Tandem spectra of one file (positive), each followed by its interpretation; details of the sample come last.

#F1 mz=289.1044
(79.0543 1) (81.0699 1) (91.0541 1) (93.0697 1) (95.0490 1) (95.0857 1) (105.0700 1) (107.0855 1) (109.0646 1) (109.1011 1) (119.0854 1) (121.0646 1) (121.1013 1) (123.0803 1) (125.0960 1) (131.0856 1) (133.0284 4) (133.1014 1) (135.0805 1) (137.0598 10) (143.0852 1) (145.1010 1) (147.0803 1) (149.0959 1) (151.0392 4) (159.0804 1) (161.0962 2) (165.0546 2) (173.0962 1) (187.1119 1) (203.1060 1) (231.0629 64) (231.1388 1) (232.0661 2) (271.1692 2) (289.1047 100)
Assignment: Fragment formulas: 231.0629 C11H12NaO4+, 137.0598 C8H9O2+, 133.0284 C8H5O2+. Ion C14H18NaO5+, likely [M+Na]+ of C14H18O5; structure open. Retention 3.8 min.

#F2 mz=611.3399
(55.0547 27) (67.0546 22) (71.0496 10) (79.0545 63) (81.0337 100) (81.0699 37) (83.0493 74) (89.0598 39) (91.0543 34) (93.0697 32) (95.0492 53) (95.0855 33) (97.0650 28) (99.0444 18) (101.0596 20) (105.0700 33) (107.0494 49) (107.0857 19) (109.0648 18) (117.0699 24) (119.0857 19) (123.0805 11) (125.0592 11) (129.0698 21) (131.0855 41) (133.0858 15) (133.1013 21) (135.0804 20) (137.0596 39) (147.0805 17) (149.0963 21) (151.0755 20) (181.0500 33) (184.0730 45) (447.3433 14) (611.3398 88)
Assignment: Low-mass fragments fit 83.0493 C5H7O+, 81.0337 C5H5O+, 79.0545 C6H7+. Formula candidates: C32H51O11+ (score 0.19, explains 100%). Retention 3.8 min.

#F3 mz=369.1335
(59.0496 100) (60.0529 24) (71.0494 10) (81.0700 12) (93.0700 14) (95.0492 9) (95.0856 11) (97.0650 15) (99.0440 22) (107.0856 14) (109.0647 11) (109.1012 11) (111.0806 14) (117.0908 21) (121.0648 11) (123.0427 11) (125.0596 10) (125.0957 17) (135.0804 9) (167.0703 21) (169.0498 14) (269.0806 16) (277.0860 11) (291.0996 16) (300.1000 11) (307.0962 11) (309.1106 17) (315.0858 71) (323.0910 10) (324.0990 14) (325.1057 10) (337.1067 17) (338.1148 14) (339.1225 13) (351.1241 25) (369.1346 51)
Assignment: Losses from the precursor: H2O to 351.1241, CH2O to 339.1225, CH4O to 337.1067, C2H6O to 323.0910. The ion is C21H21O6+. This scan alone may not settle the call. Retention 3.8 min.

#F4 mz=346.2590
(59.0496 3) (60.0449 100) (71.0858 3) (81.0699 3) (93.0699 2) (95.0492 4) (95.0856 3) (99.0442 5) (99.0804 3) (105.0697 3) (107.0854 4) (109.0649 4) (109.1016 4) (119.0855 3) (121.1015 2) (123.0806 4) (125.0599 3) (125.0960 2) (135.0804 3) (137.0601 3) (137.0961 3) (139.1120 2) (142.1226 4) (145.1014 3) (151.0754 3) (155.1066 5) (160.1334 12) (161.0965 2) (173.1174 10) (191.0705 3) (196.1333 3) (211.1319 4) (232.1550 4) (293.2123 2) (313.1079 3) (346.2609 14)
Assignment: Formula candidates: C18H36NO5+ (score 0.73, explains 89%). Assuming C18H36NO5+: fragments: 232.1550 C11H22NO4+, 173.1174 C9H17O3+, 160.1334 C8H18NO2+, 155.1066 C9H15O2+, 99.0442 C5H7O2+, 60.0449 C2H6NO+. Retention 3.8 min.

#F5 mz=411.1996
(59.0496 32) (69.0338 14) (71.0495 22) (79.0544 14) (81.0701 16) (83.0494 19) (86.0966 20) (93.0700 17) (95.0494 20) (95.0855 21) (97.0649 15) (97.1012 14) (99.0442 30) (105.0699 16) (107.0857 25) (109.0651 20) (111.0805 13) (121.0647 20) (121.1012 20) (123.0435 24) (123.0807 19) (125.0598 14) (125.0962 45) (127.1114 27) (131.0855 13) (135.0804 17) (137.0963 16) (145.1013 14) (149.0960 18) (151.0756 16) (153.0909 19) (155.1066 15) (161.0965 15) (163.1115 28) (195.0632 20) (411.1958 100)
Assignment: Low-mass fragments fit 107.0857 C8H11+, 99.0442 C5H7O2+, 59.0496 C3H7O+. Retention 3.8 min.

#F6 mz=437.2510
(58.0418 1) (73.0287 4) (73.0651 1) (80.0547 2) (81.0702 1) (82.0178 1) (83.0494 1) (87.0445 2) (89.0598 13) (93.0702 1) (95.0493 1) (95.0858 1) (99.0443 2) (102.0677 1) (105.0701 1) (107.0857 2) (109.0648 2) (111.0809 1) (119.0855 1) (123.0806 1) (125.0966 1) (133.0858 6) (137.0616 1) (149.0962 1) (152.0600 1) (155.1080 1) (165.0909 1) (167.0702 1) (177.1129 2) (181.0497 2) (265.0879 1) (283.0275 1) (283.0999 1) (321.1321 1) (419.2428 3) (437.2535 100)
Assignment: Losses from the precursor: H2O to 419.2428. Formula candidates: C24H37O7+ (score 0.67, explains 92%); C22H38NaO7+ (score 0.31, explains 92%). Assuming C24H37O7+: fragment formulas: 419.2428 C24H35O6+, 181.0497 C9H9O4+, 109.0648 C7H9O+, 107.0857 C8H11+, 99.0443 C5H7O2+, 73.0287 C3H5O2+. Retention 3.7 min.

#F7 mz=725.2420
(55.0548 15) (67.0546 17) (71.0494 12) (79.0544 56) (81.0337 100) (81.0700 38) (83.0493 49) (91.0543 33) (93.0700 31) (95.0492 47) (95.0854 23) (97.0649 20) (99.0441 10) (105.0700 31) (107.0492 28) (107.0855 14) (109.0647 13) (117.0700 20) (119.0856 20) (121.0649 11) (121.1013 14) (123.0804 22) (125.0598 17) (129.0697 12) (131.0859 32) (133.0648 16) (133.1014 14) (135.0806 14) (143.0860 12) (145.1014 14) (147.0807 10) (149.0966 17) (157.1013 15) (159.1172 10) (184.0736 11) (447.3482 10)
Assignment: Low-mass fragments fit 83.0493 C5H7O+, 81.0337 C5H5O+, 79.0544 C6H7+. Formula candidates: C37H41O15+ (score 0.49, explains 100%). Retention 3.7 min.

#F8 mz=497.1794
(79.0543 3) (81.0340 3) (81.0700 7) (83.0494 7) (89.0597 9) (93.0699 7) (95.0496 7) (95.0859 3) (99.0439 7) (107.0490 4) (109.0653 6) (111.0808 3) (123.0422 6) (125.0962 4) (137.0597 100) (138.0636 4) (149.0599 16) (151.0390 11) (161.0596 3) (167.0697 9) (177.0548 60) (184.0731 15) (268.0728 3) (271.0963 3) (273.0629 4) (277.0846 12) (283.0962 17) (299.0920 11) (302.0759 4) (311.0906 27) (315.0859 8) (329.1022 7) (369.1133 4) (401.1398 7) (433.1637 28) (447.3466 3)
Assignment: Losses from the precursor: CH2O2 + H2O to 433.1637. Fragment formulas: 177.0548 C10H9O3+, 137.0597 C8H9O2+. Ion C27H29O9+, likely [M+H]+ of C27H28O9; structure open. Retention 3.7 min.

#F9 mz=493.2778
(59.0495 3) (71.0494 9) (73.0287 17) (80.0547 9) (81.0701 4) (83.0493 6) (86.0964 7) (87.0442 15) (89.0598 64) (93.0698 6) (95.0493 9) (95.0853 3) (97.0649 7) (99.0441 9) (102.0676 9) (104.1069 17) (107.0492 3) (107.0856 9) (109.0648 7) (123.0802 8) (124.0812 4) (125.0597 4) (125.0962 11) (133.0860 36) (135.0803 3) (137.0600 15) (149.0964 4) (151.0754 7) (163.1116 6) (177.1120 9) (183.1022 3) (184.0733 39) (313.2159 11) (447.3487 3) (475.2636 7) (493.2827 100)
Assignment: Losses from the precursor: C6H12O6 to 313.2159. Low-mass fragments fit 133.0860 C6H13O3+, 104.1069 C5H14NO+, 89.0598 C4H9O2+. Commonly read as 133.0860 (polyethylene glycol unit), 104.1069 (choline), 89.0598 (polyethylene glycol unit), though other structures fit. Retention 3.8 min.

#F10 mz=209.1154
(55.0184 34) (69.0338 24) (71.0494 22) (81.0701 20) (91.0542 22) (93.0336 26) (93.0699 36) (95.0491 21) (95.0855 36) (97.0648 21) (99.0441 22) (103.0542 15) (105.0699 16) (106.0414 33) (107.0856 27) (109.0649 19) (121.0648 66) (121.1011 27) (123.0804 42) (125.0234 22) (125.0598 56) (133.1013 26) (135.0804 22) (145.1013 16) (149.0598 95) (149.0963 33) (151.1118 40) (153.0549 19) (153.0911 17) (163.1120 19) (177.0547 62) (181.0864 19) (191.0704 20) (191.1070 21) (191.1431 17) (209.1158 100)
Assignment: Ion formula probably C10H18NaO3+. This spectrum alone may not be enough to confirm it. Retention 3.7 min.

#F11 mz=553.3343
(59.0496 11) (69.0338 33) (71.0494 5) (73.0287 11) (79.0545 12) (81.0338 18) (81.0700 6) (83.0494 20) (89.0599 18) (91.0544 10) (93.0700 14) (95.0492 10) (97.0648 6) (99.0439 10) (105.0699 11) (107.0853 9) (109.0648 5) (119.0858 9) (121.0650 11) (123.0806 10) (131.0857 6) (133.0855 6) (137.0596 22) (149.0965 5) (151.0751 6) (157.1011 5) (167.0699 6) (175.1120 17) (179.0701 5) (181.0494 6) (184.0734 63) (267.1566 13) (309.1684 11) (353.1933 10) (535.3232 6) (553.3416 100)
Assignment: Low-mass fragments fit 89.0599 C4H9O2+, 83.0494 C5H7O+, 69.0338 C4H5O+. Commonly read as 89.0599 (polyethylene glycol unit), though other structures fit. Formula candidates: C28H50NaO9+ (score 0.39, explains 100%). Retention 3.8 min.

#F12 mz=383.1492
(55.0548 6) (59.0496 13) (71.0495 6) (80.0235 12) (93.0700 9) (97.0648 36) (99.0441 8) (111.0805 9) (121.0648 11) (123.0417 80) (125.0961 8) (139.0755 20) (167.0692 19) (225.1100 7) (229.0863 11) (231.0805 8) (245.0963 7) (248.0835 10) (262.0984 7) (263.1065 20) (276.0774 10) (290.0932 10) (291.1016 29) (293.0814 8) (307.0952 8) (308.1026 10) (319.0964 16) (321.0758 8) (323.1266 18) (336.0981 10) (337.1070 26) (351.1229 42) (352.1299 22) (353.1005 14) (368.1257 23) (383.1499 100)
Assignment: Losses from the precursor: CH4O to 351.1229, C2H6O to 337.1070. Peaks explained: 351.1229 C21H19O5+, 97.0648 C6H9O+. Ion formula probably C22H23O6+. Retention 3.8 min.

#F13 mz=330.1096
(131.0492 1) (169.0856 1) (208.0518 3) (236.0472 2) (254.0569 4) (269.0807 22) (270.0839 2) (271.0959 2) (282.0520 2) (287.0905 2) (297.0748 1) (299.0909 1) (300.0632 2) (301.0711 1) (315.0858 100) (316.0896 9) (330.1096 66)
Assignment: Reads as metal adduct ion. Retention 3.8 min.

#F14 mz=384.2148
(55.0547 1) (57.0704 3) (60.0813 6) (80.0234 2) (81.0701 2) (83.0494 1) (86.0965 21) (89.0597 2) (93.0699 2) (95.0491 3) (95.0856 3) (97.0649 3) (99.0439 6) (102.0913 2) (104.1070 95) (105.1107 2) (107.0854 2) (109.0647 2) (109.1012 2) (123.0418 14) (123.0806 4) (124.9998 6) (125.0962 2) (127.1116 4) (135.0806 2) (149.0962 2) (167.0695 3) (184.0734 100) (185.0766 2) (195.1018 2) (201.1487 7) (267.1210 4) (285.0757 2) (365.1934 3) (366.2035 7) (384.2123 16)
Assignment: Assigned ions: 184.0734 C5H15NO4P+, 104.1070 C5H14NO+. A weak lead: LPC 8:0, C16H34NO7P, [M+H]+. Retention 3.7 min.

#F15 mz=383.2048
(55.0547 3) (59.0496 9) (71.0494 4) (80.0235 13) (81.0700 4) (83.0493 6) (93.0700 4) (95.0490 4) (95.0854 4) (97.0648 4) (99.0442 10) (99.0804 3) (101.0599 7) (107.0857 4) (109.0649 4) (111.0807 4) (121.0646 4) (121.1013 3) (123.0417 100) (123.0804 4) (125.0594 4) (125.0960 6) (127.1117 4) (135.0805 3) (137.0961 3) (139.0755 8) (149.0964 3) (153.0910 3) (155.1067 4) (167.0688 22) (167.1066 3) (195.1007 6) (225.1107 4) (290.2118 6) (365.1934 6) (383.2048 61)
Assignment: Ion formula probably C18H32NaO7+. This spectrum alone may not be enough to confirm it. Retention 3.8 min.
Possible structures for C18H32O7 [M+Na]+ (probability): Tributyl citrate, CCCCOC(=O)CC(O)(CC(=O)OCCCC)C(=O)OCCCC, p=0.43; none of these, p=0.57

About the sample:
Mass spectrometer: Q Exactive
This injection: method: C18 RP-UHPLC Q Exactive positive; run type: blank
Title: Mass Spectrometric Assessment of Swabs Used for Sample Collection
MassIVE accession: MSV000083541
